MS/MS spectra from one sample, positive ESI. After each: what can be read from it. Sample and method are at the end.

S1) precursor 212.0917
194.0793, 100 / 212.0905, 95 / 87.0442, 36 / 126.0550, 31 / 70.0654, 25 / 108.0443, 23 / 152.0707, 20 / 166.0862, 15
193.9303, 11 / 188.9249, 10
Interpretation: C10H14NO4+; most likely C10H13NO4 as [M+H]+. No structure assigned. Confidence 0.88. RT 0.4 min.
Assigned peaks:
- 70.0654 = C4H8N+
- 87.0442 = C4H7O2+
- 108.0443 = C6H6NO+
- 126.0550 = C6H8NO2+
- 152.0707 = C8H10NO2+
- 166.0862 = C9H12NO2+
- 212.0905 = C10H14NO4+ precursor
Structure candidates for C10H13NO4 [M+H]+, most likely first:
- 4-[2-formyl-5-(hydroxymethyl)pyrrol-1-yl]butanoic acid, O=Cc1ccc(CO)n1CCCC(=O)O 31%
- other 69%

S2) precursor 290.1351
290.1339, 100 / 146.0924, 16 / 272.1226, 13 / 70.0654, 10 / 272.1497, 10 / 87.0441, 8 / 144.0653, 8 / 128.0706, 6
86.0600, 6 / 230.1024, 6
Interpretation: By mass alone: 146.0924 C5H12N3O2+, 144.0653 C6H10NO3+, 128.0706 C6H10NO2+, 87.0441 C4H7O2+, 86.0600 C4H8NO+, 70.0654 C4H8N+. Commonly read as 70.0654 (proline immonium), though other structures fit. Formula: undetermined. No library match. RT 0.3 min.

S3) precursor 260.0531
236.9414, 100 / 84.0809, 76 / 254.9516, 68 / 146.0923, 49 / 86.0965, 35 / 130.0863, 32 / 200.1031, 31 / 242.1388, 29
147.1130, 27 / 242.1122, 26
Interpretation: Ion formula probably C8H15KNO6+. This ion alone may not settle the call. RT 0.3 min.

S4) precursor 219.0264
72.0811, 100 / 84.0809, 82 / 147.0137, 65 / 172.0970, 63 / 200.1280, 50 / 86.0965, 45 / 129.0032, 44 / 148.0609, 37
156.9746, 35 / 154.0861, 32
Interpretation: Formula: undetermined. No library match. RT 0.3 min.

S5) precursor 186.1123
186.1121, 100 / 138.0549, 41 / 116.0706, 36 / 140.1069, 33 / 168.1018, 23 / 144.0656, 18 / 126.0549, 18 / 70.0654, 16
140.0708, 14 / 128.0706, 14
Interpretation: C9H16NO3+; most likely C9H15NO3 as [M+H]+. No structure assigned. Confidence 0.78. RT 0.4 min.
Assigned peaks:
- 70.0654 = C4H8N+
- 116.0706 = C5H10NO2+
- 126.0549 = C6H8NO2+
- 128.0706 = C6H10NO2+
- 138.0549 = C7H8NO2+
- 140.0708 = C7H10NO2+
- 140.1069 = C8H14NO+
- 144.0656 = C6H10NO3+
- 168.1018 = C9H14NO2+
- 186.1121 = C9H16NO3+ precursor

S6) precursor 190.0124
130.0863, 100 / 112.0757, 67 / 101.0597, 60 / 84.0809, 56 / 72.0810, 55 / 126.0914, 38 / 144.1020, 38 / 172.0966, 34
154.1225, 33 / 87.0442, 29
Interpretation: Ion formula probably C5H5KN5O+. This ion alone may not settle the call. Much of the strong signal is not assigned to this ion. RT 0.3 min.

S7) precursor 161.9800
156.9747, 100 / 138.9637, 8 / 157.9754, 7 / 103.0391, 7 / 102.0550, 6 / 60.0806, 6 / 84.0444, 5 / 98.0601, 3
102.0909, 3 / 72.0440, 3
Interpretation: Formula: undetermined. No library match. RT 0.3 min.

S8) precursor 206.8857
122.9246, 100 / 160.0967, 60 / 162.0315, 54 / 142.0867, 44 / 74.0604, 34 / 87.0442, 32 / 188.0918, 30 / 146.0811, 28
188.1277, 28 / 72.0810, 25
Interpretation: Formula: undetermined. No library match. RT 0.3 min.

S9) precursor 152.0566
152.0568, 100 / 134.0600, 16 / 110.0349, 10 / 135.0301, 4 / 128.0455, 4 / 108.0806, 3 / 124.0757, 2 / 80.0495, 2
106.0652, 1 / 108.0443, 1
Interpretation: Composition C5H6N5O+; not identified further. RT 0.3 min.

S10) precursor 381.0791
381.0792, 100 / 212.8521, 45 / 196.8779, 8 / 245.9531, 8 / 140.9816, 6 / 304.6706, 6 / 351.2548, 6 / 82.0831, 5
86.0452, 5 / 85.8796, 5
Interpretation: Reads as inorganic or metal-containing ion. Confidence 0.65. RT 0.3 min.

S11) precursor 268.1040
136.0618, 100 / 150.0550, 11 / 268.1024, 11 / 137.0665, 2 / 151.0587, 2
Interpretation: [M+H]+ of C10H13N5O4, probably Adenosine, Nc1ncnc2c1ncn2C1OC(CO)C(O)C1O. Likely class: Purine nucleosides. Confidence 0.76. RT 0.4 min.
Assigned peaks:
- 136.0618 = C5H6N5+ protonated adenine
- 150.0550 = C8H8NO2+
- 268.1024 = C10H14N5O4+ precursor
Structure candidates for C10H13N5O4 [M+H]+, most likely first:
- Adenosine, Nc1ncnc2c1ncn2C1OC(CO)C(O)C1O 76%
- other 24%

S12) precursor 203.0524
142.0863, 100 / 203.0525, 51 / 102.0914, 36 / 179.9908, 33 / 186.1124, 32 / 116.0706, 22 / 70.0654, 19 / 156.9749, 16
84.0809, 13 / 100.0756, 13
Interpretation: Formula: undetermined. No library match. RT 0.3 min.

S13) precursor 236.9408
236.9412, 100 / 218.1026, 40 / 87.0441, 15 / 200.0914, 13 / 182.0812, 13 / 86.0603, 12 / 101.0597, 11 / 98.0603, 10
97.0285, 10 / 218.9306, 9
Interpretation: Reads as inorganic or metal-containing ion. This scan alone may not settle the call. Confidence 0.78. RT 0.3 min.

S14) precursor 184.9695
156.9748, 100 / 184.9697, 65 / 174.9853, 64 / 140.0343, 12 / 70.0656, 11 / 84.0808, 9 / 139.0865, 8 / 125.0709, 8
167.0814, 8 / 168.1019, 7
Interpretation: Reads as inorganic or metal-containing ion. This scan alone may not settle the call. Confidence 0.78. RT 0.3 min.

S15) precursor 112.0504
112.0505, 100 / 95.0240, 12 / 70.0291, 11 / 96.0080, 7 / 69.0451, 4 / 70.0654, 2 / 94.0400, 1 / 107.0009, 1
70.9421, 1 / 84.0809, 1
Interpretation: [M+H]+ of C4H5N3O, probably Cytosine, N=c1ccnc(O)[nH]1. Likely class: Diazines. Confidence 0.73. RT 0.3 min.
Assigned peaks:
- 69.0451 = C3H5N2+
- 70.0291 = C3H4NO+
- 94.0400 = C4H4N3+
- 95.0240 = C4H3N2O+
- 112.0505 = C4H6N3O+ precursor
Structure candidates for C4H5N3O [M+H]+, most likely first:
- Cytosine, N=c1ccnc(O)[nH]1 73%
- Isocytosine, Nc1nc(=O)cc[nH]1 4%
- other 23%

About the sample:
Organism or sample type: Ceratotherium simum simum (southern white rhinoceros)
Acquired on: Q Exactive
Study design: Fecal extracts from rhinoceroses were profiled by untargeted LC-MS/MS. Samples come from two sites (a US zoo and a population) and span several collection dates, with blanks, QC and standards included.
Sex: female
Setting: zoo
Material: feces
Latitude and longitude as deposited: 32.88 N, 117.23 W
Method: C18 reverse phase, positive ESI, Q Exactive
Health: healthy
Extract: methanol-water (1:1)
Data set: SD Zoo - Rhino fecal samples 2019
MassIVE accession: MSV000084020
